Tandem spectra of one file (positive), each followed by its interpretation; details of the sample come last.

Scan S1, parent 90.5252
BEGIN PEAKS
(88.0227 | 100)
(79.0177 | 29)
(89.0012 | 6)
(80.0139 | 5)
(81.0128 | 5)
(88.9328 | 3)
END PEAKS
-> No confident match or formula. Observed at 599 s.

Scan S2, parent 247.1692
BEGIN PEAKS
(124.0880 | 100) C6H10N3+
(80.9491 | 37)
(101.0246 | 18)
(211.1342 | 17)
(230.0896 | 15)
(125.0899 | 14)
(247.1721 | 14)
END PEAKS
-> Best ion formula, uncertain: C12H19N6+. This scan alone may not settle the call. Observed at 587 s.

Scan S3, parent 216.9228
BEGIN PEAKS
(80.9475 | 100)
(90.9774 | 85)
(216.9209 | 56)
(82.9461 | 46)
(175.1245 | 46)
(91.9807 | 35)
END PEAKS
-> Probably not a sample metabolite as such: salt cluster ion, C2O2ClF3Na3+. This scan alone may not settle the call. Observed at 589 s.

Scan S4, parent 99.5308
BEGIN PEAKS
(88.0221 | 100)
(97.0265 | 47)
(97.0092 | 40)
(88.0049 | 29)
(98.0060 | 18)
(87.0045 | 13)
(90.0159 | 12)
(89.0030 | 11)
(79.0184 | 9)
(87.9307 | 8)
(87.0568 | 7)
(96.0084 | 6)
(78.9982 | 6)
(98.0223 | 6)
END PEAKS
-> No confident match or formula. Observed at 599 s.

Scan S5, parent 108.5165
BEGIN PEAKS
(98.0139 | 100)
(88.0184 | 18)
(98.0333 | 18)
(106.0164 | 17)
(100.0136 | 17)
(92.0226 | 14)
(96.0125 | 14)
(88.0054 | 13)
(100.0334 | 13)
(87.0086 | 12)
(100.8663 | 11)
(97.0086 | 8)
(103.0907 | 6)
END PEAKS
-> Unknown. Observed at 598 s.

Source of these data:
Sample origin: Homo sapiens
Mass spectrometer: maXis
Study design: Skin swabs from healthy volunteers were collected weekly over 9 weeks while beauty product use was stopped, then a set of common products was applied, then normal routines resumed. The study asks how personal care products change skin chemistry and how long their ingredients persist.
Time: week 0.5
Treatment: personal products before study
Method: C18 positive ESI, maXis Q-TOF
Data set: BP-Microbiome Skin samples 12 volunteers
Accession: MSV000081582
